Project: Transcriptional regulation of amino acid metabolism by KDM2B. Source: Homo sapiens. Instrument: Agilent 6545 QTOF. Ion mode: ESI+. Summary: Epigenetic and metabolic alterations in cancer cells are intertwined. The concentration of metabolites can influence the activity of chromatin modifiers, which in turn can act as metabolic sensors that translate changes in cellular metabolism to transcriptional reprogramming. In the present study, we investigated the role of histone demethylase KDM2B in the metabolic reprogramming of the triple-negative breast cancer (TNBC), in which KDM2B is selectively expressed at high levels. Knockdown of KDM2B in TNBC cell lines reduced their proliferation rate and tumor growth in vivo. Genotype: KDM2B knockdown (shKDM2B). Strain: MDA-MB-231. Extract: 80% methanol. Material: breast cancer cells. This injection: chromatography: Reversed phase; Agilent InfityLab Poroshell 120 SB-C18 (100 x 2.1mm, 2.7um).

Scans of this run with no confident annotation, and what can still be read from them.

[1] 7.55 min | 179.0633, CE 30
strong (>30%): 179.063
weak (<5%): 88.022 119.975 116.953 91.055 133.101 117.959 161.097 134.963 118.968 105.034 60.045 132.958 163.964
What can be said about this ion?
Likely inorganic or metal-containing ion. A better scan would help confirm this. (p = 0.78)

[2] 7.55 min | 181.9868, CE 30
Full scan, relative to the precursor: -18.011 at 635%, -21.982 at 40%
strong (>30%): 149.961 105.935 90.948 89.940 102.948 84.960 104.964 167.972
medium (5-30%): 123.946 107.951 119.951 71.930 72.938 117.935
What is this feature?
Likely inorganic or metal-containing ion. (p = 0.80)

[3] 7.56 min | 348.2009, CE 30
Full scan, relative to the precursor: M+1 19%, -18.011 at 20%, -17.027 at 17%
strong (>30%): 169.087 [C9H13O3+ (loss of C7H17NO4)]
medium (5-30%): 109.066 [C7H9O+] 136.062 101.060 [C5H9O2+]
weak (<5%): 123.081 [C8H11O+] 170.090 187.098 127.076 111.044 88.076 147.065 267.159 313.167 141.091
Annotation?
Likely formula C16H26O7 ([M+NH4]+, ion C16H30NO7+). A better scan would help confirm this. (p = 0.91)

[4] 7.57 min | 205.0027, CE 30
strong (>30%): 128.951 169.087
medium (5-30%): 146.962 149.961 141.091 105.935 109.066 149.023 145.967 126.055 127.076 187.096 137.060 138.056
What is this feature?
Reads as iron adduct ion (FeC5H11NO4+). (p = 0.96)

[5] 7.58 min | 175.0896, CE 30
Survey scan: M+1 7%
strong (>30%): 88.022 [C3H6NS+ (loss of C4H9NO)] 130.032 [C5H8NOS+ (loss of C2H7N)]
medium (5-30%): 175.089 [C7H15N2OS+ precursor] 114.957 117.980
weak (<5%): 115.964 116.973 132.967 86.007 161.009 161.970 98.960
What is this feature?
Likely formula C7H14N2OS ([M+H]+, ion C7H15N2OS+). (p = 0.89).
Candidates for C7H14N2OS [M+H]+, with the chance of each: N,N-dimethylmorpholine-4-carbothioamide, CN(C)C(=S)N1CCOCC1: 0.37; other: 0.63

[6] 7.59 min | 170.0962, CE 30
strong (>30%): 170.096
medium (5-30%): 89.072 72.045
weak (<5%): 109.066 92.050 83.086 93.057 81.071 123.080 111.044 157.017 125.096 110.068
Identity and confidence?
The ion is C12H12N+.

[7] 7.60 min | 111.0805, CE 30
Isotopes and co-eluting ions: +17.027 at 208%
strong (>30%): 111.081 [C7H11O+ precursor] 93.071 [C7H9+ (loss of H2O)]
medium (5-30%): 55.055 [C4H7+ (loss of C3H4O)]
What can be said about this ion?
Ion formula probably C7H11O+. (p = 0.83)

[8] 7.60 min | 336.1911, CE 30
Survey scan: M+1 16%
strong (>30%): 72.082 [C4H10N+] 143.119 [C7H15N2O+ (loss of C10H11NO3)] 166.087 [C9H12NO2+ (loss of C8H14N2O2)] 237.124 [C12H17N2O3+ (loss of C5H9NO)] 171.113 [C8H15N2O2+ (loss of C9H11NO2)]
medium (5-30%): 120.081 [C8H10N+] 70.016
weak (<5%): 191.118 [C11H15N2O+ (loss of C6H11NO3)] 88.077 [C4H10NO+] 73.085 115.076 144.121 55.055 172.117
Which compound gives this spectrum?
Tentatively Ala-Val-Phe, CC(N)C(=O)NC(C(=O)NC(Cc1ccccc1)C(=O)O)C(C)C or a related isomer (C17H25N3O4, [M+H]+). (p = 0.53).
Candidates for C17H25N3O4 [M+H]+, with the chance of each: Ala-Val-Phe, CC(N)C(=O)NC(C(=O)NC(Cc1ccccc1)C(=O)O)C(C)C: 0.25; Val-Ala-Phe, CC(NC(=O)C(N)C(C)C)C(=O)NC(Cc1ccccc1)C(=O)O: 0.07; other: 0.68

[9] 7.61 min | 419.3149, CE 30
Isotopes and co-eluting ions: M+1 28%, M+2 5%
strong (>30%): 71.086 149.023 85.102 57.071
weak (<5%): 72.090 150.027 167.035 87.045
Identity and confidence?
Small ions: 85.102 C6H13+, 71.086 C5H11+.

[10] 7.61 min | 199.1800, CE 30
strong (>30%): 74.097 [C4H12N+ (loss of C7H11NO)] 199.181 [C11H23N2O+ precursor]
medium (5-30%): 100.076 [C5H10NO+ (loss of C6H13N)] 72.045 [C3H6NO+ (loss of C8H17N)] 111.044 153.092 69.071 [C5H9+ (loss of C6H14N2O)] 181.086 83.086 [C6H11+ (loss of C5H12N2O)] 106.964 97.065 [C6H9O+ (loss of C5H14N2)] 152.970 139.075 81.071 [C6H9+ (loss of C5H14N2O)]
What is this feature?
Likely formula C11H22N2O ([M+H]+, ion C11H23N2O+). (p = 0.89).
Candidates for C11H22N2O [M+H]+, with the chance of each: 3-cyclohexyl-1,1-diethylurea, CCN(CC)C(=O)NC1CCCCC1: 0.16; other: 0.84

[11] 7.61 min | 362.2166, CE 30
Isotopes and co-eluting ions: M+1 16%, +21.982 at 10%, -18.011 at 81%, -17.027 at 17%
strong (>30%): 169.087 [C9H13O3+ (loss of C8H19NO4)] 88.076 [C4H10NO+] 183.102 [C10H15O3+ (loss of C7H17NO4)]
medium (5-30%): 185.164 103.039 [C4H7O3+] 86.097 [C5H12N+] 281.137 101.060 [C5H9O2+] 109.065 [C7H9O+] 155.071 [C8H11O3+] 136.062 337.131 123.082 [C8H11O+] 115.076 [C6H11O2+]
Which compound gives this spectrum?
Ion formula probably C17H32NO7+. (p = 0.61)

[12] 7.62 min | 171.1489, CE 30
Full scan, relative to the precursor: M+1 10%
strong (>30%): 171.149 [C9H19N2O+ precursor] 89.072 [C3H9N2O+ (loss of C6H10)]
medium (5-30%): 72.045 [C3H6NO+ (loss of C6H13N)]
weak (<5%): 83.086 [C6H11+ (loss of C3H8N2O)] 157.018 92.050 111.081 55.055 93.058
Which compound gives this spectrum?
Tentatively 3-Cyclohexyl-1,1-dimethylurea, CN(C)C(=O)NC1CCCCC1 (C9H18N2O, [M+H]+). (p = 0.66).
Candidates for C9H18N2O [M+H]+, with the chance of each: 3-Cyclohexyl-1,1-dimethylurea, CN(C)C(=O)NC1CCCCC1: 0.66; other: 0.34

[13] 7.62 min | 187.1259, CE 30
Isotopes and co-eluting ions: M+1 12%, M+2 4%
strong (>30%): 88.022 [C3H6NS+ (loss of C6H13N)] 187.127 [C9H19N2S+ precursor]
medium (5-30%): 83.086 [C6H11+ (loss of C3H8N2S)] 109.066 141.091 137.060 81.071 [C6H9+ (loss of C3H10N2S)] 169.087 142.069 [C7H12NS+ (loss of C2H7N)] 105.049 [C3H9N2S+ (loss of C6H10)]
weak (<5%): 116.952 123.082 127.076 119.975
Which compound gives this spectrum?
Likely formula C9H18N2S ([M+H]+, ion C9H19N2S+). (p = 0.73).
Candidates for C9H18N2S [M+H]+, with the chance of each: 3-cyclohexyl-1,1-dimethylthiourea, CN(C)C(=S)NC1CCCCC1: 0.45; other: 0.55

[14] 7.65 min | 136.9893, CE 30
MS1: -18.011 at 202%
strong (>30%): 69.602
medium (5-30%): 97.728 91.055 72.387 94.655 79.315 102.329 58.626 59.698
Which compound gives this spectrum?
Reads as iron adduct ion (FeC2H9O3+). A better scan would help confirm this. (p = 0.95)

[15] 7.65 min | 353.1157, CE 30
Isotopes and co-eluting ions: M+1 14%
strong (>30%): 172.042 218.049 [C8H12NO4S+ (loss of C8H9NO)] 174.059 [C7H12NO2S+ (loss of C9H9NO3)] 136.076 [C8H10NO+] 160.042 [C6H10NO2S+ (loss of C10H11NO3)] 200.039 [C8H10NO3S+ (loss of C8H11NO2)] 128.053 [C6H10NS+] 91.055 [C7H7+] 217.063 144.029 [C5H6NO4+]
medium (5-30%): 236.038 [C11H10NO3S+ (loss of C5H11NO2)] 116.071 [C5H10NO2+] 72.082 [C4H10N+] 177.102
Best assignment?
Likely formula C16H20N2O5S ([M+H]+, ion C16H21N2O5S+). Class: Carboxylic acids and derivatives. (p = 0.96).
Candidates for C16H20N2O5S [M+H]+, with the chance of each: Benzylpenicilloic acid, CC1(C)SC(C(NC(=O)Cc2ccccc2)C(=O)O)NC1C(=O)O: 0.43; CC1(C)C(C(=O)O)N2C(=O)C(NC(=O)Cc3ccccc3)C2[SH]1O: 0.10; CC(C)(S)C(NC=C(NC(=O)Cc1ccccc1)C(=O)O)C(=O)O: 0.03; other: 0.44
